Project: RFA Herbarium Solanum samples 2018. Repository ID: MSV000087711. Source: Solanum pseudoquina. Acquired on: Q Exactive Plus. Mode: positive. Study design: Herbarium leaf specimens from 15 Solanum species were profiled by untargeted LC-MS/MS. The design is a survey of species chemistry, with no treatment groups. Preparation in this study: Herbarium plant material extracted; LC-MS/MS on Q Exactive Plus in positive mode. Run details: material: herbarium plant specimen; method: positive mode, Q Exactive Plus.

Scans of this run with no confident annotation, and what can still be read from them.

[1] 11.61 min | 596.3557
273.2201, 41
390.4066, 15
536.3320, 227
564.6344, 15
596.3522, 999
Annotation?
Tentative composition C33H51NNaO7+.

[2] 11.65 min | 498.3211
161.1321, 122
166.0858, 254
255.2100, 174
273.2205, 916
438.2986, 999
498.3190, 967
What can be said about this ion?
Ion C30H44NO5+, likely [M+H]+ of C30H43NO5; structure open. (p = 0.85).
Peaks:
498.3190 precursor
438.2986 C28H40NO3+ (loss of C2H4O2)
273.2205 C19H29O+
255.2100 C19H27+
166.0858 C9H12NO2+
161.1321 C12H17+

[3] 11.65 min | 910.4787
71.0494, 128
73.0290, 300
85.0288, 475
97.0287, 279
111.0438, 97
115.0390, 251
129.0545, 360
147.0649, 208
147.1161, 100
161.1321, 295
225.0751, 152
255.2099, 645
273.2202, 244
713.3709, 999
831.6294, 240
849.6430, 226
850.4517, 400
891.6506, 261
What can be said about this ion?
Ion C46H72NO17+, likely [M+NH4]+ of C46H68O17; structure open. (p = 0.73).
Peaks:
273.2202 C19H29O+
255.2099 C19H27+
225.0751 C11H13O5+
161.1321 C12H17+
147.1161 C11H15+
147.0649 C6H11O4+
129.0545 C6H9O3+
115.0390 C5H7O3+
111.0438 C6H7O2+
97.0287 C5H5O2+
85.0288 C4H5O2+
73.0290 C3H5O2+
71.0494 C4H7O+
